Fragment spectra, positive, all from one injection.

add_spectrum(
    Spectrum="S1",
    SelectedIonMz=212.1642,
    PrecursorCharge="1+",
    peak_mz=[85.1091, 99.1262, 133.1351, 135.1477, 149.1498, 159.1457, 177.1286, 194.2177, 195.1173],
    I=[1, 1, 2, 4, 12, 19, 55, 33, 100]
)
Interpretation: Best ion formula, uncertain: C12H22NO2+. Much of the strong signal is not assigned to this ion. tR 6.2 min.

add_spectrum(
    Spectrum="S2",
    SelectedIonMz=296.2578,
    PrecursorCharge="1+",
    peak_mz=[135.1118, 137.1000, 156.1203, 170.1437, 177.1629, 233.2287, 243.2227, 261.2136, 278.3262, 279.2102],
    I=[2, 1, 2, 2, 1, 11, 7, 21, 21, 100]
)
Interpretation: Composition C18H34NO2+; not identified further. This scan alone may not settle the call. Much of the strong signal is not assigned to this ion. tR 6.3 min.

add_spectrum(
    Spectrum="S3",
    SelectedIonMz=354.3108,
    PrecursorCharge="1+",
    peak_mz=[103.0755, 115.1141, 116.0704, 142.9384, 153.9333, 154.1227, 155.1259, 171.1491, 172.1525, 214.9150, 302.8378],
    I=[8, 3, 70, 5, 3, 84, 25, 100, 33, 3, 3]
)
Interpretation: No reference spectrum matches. Candidate ion formulas, none certain: C20H40N3O2+ (60% of fragment height). If right, neutral C20H39N3O2, [M+H]+. Under C20H40N3O2+: fragment formulas: 171.1491 C9H19N2O+, 154.1227 C9H16NO+, 116.0704 C5H10NO2+, 103.0755 C5H11O2+. tR 6.3 min.

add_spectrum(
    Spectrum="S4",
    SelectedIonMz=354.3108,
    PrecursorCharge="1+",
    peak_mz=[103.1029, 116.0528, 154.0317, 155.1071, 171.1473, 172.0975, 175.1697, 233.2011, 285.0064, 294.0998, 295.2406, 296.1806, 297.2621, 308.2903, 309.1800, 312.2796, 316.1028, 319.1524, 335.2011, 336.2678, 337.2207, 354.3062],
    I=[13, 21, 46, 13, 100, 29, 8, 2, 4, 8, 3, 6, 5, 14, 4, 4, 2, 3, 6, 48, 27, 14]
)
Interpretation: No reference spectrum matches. No confident formula. By mass alone: 155.1071 C9H15O2+. tR 6.3 min.

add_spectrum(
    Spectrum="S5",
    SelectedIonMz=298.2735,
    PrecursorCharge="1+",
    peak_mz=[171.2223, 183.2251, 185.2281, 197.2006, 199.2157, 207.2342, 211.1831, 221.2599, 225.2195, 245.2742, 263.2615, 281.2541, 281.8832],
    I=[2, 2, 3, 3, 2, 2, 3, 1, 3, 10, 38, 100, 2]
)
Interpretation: Best ion formula, uncertain: C18H36NO2+. Much of the strong signal is not assigned to this ion. tR 6.4 min.

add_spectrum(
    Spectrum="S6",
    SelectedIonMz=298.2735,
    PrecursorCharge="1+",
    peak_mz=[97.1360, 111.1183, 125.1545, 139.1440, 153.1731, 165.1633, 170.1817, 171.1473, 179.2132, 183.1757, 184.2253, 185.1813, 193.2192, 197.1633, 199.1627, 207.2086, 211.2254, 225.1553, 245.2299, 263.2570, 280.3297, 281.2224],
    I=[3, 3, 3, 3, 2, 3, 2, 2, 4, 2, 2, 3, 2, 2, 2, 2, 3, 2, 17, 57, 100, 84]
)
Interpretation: Best ion formula, uncertain: C18H36NO2+. Much of the strong signal is not assigned to this ion. tR 6.7 min.

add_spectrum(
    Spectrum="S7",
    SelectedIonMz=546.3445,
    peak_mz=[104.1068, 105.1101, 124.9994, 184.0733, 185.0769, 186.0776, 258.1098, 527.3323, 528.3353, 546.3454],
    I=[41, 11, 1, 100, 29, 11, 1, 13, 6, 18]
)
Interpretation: A weak lead: LPC 20:4, C28H50NO7P, [M+H]+. What was isolated is the M+2 isotope of that ion. tR 6.7 min.

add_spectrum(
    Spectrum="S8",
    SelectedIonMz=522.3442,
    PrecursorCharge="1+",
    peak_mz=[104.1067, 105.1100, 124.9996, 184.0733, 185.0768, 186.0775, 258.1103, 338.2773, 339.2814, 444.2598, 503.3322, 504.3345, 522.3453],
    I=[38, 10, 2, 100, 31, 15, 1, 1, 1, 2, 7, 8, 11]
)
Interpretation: A weak lead: LPC 18:2, C26H50NO7P, [M+H]+. What was isolated is the M+2 isotope of that ion. tR 6.8 min.

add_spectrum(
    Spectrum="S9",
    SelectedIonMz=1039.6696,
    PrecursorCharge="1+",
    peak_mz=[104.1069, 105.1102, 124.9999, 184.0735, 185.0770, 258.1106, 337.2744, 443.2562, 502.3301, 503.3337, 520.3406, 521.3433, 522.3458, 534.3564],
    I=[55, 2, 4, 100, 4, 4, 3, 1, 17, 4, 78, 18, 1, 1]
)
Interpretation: Best ion formula, uncertain: C52H101N2O14P2+. tR 6.8 min.
Fragment ions: 184.0735: C5H15NO4P+; 104.1069: C5H14NO+

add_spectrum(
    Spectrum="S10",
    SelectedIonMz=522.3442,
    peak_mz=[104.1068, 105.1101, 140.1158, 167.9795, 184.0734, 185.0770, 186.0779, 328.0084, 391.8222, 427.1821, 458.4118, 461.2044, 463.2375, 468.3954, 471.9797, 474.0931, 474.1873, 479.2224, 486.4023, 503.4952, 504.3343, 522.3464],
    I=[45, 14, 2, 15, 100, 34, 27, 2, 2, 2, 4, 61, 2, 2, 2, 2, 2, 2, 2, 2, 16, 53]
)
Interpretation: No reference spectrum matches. No confident formula. Precursor loses H2O to 504.3343. By mass alone: 104.1068 C5H14NO+. tR 6.9 min.

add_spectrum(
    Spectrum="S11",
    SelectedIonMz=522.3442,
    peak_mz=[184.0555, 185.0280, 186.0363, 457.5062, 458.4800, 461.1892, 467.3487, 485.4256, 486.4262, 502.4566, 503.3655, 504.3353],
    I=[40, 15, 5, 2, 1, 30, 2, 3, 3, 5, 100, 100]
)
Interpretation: Best ion formula, uncertain: C26H51NO7P+. What was isolated is the M+2 isotope of that ion. tR 6.9 min.

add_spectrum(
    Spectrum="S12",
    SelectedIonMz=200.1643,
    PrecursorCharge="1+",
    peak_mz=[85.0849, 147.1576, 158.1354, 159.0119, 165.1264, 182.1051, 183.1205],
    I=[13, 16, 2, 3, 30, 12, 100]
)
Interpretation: Composition C11H22NO2+; not identified further. This scan alone may not settle the call. Much of the strong signal is not assigned to this ion. tR 7.0 min.

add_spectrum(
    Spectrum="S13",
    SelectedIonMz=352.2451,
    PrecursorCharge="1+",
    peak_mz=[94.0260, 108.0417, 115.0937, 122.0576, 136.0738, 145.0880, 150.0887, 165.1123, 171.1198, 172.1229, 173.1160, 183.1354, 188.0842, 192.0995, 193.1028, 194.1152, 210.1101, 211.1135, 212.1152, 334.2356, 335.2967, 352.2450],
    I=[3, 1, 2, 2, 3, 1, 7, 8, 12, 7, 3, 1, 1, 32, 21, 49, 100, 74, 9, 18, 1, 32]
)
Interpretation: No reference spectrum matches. No confident formula. Precursor loses H2O to 334.2356. By mass alone: 165.1123 C7H17O4+. tR 7.1 min.

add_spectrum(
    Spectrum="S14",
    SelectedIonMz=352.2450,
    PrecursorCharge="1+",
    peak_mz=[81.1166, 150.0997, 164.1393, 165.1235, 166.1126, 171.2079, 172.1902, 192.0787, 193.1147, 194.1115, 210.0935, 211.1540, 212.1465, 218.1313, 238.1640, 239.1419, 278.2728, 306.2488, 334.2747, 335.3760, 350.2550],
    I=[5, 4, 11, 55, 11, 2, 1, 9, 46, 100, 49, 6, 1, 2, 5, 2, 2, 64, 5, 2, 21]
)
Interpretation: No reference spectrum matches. No confident formula. By mass alone: 165.1235 C6H17N2O3+, 164.1393 C6H18N3O2+. tR 7.2 min.

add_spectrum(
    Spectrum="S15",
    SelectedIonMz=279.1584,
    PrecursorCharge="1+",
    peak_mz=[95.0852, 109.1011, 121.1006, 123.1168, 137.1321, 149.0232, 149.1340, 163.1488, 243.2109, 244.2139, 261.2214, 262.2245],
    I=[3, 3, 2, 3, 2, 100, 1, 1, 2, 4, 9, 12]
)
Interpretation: C16H23O4+; most likely C16H22O4 as [M+H]+. No structure assigned. tR 7.2 min.
Structure candidates for C16H22O4 [M+H]+, most likely first: 0.30 Dibutyl phthalate, CCCCOC(=O)c1ccccc1C(=O)OCCCC; 0.07 Diisobutyl phthalate, CC(C)COC(=O)c1ccccc1C(=O)OCC(C)C; 0.05 MEHP, CCCCC(CC)COC(=O)c1ccccc1C(=O)O; 0.58 not listed
Fragment ions: 149.0232: C8H5O3+

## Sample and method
Sample origin: Homo sapiens
Sample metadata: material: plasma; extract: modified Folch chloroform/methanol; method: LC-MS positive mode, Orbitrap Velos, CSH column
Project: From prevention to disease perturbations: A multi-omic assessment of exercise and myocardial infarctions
